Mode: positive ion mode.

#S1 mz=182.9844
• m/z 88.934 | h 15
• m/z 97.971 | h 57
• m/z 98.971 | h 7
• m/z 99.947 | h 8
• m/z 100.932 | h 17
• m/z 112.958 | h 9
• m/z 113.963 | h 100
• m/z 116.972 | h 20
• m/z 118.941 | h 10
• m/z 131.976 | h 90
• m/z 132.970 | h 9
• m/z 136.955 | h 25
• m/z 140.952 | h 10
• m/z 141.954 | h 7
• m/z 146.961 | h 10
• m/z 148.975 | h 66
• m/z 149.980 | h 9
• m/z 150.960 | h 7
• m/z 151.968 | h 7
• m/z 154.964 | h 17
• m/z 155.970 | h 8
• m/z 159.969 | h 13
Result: Reads as inorganic or metal-containing ion. (p = 0.80). Observed at 742 s.

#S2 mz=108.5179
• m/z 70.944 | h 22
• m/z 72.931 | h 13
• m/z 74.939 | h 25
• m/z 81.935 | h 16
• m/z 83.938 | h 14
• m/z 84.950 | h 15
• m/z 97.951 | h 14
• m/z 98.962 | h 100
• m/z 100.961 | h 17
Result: Reads as inorganic or metal-containing ion. (p = 0.80). Observed at 731 s.

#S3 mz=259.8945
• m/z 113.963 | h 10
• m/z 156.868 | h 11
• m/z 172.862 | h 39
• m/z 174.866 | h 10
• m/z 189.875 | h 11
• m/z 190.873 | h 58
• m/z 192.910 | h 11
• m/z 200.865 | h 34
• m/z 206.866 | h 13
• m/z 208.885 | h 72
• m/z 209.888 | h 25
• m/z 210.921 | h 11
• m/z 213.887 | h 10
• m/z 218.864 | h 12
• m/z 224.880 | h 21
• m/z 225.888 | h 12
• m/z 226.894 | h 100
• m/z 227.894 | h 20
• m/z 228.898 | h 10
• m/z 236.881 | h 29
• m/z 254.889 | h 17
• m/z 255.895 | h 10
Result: Reads as inorganic or metal-containing ion. (p = 0.80). Observed at 735 s.

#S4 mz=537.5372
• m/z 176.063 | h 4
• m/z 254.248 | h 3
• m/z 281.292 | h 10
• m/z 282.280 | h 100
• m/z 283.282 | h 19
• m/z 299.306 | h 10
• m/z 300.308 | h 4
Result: C34H69N2O2+; most likely C34H68N2O2 as [M+H]+. No structure assigned. This scan alone may not settle the call. (p = 0.90). Observed at 670 s.
Annotated peaks: 299.306 C18H39N2O+; 282.280 C18H36NO+
Structure candidates for C34H68N2O2 [M+H]+, most likely first: N-[2-(hexadecanoylamino)ethyl]hexadecanamide, CCCCCCCCCCCCCCCC(=O)NCCNC(=O)CCCCCCCCCCCCCCC: 45%; none of these: 55%

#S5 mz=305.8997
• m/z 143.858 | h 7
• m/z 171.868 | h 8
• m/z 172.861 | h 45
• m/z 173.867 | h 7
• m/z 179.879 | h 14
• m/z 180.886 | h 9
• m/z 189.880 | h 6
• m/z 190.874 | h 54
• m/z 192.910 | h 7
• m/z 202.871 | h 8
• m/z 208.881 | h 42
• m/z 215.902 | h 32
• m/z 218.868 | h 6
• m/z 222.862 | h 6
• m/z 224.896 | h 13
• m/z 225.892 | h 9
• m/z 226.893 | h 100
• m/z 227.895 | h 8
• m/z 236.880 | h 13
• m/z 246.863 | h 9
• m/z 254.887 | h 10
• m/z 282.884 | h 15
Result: Reads as inorganic or metal-containing ion. (p = 0.80). Observed at 738 s.

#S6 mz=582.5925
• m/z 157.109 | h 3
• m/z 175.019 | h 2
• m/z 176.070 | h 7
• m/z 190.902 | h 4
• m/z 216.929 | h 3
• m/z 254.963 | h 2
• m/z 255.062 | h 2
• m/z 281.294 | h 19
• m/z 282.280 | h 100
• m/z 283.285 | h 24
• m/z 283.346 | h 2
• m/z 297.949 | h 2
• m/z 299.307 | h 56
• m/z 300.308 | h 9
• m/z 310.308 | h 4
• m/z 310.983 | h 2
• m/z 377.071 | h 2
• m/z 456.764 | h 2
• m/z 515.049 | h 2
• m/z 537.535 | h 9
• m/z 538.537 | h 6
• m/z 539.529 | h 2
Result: Tentatively N-[2-(hexadecanoylamino)ethyl]octadecanamide, CCCCCCCCCCCCCCCCCC(=O)NCCNC(=O)CCCCCCCCCCCCCCC or a related isomer (C36H72N2O2, [M+NH4]+). (p = 0.70). Observed at 670 s.
Annotated peaks: 537.535 C34H69N2O2+ (loss of C2H7N); 282.280 C18H36NO+; 281.294 C18H37N2+
Structure candidates for C36H72N2O2 [M+NH4]+, most likely first: N-[2-(hexadecanoylamino)ethyl]octadecanamide, CCCCCCCCCCCCCCCCCC(=O)NCCNC(=O)CCCCCCCCCCCCCCC: 70%; none of these: 30%

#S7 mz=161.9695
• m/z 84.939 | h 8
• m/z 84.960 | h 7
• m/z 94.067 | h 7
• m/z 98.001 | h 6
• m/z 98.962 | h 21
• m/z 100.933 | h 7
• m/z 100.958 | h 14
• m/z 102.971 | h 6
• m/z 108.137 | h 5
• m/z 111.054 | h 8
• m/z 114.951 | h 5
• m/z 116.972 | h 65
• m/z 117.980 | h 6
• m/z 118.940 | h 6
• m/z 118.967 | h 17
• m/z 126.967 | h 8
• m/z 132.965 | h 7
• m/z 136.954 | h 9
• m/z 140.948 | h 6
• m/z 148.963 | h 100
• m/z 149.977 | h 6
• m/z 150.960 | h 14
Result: Reads as inorganic or metal-containing ion. (p = 0.80). Observed at 733 s.

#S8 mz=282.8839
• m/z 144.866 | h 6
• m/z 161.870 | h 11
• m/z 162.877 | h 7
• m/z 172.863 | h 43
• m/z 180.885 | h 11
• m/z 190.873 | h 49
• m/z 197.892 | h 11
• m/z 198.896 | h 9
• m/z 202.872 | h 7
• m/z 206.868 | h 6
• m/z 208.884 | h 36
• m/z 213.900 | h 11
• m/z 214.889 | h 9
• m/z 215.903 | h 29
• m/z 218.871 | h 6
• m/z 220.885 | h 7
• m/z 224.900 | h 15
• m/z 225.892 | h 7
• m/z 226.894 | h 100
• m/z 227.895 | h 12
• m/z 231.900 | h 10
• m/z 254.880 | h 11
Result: Reads as inorganic or metal-containing ion. (p = 0.80). Observed at 747 s.

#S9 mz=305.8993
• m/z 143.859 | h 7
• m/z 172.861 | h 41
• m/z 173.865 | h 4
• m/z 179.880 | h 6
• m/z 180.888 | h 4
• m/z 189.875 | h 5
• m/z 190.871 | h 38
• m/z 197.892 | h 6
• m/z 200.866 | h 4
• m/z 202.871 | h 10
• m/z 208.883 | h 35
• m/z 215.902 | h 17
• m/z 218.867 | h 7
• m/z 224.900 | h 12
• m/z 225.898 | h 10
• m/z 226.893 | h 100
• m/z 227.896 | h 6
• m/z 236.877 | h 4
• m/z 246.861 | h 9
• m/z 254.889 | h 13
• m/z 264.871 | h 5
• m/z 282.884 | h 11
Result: Reads as inorganic or metal-containing ion. (p = 0.80). Observed at 745 s.

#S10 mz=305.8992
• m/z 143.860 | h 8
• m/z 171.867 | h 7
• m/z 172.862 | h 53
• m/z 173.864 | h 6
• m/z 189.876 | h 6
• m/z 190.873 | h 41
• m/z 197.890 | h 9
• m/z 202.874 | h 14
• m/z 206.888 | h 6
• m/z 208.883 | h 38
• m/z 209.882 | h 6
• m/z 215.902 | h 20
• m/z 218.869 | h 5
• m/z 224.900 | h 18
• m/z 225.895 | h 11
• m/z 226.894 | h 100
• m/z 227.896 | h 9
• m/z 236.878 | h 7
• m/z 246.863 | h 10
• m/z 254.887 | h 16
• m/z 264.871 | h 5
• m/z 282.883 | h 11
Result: Reads as inorganic or metal-containing ion. (p = 0.80). Observed at 743 s.

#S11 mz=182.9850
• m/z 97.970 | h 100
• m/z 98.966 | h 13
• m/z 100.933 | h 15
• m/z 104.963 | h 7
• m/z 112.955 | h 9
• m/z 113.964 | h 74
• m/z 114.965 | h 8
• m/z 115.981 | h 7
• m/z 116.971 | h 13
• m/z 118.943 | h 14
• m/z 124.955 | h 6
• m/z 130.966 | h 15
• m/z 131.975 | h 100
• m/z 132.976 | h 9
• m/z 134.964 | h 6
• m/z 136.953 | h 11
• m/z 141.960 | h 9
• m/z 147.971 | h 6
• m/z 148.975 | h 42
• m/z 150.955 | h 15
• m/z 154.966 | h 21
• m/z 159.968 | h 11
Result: Reads as inorganic or metal-containing ion. (p = 0.80). Observed at 749 s.

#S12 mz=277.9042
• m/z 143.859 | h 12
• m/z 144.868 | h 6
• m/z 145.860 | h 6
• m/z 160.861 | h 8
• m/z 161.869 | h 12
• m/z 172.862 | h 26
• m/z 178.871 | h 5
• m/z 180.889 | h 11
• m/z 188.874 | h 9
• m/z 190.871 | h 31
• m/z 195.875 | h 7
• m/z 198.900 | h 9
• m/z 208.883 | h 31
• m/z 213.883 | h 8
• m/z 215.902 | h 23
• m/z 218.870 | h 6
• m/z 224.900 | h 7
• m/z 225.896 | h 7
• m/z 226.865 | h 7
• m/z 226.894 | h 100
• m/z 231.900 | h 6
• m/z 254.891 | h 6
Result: Reads as inorganic or metal-containing ion. (p = 0.80). Observed at 744 s.

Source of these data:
Instrument: impact
Study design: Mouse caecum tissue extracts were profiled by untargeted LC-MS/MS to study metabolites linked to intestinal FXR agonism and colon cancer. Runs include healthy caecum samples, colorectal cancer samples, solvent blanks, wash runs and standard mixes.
Sample: run type: blank; method: C18 RP-UHPLC, Bruker Maxis Impact, positive ESI
Study: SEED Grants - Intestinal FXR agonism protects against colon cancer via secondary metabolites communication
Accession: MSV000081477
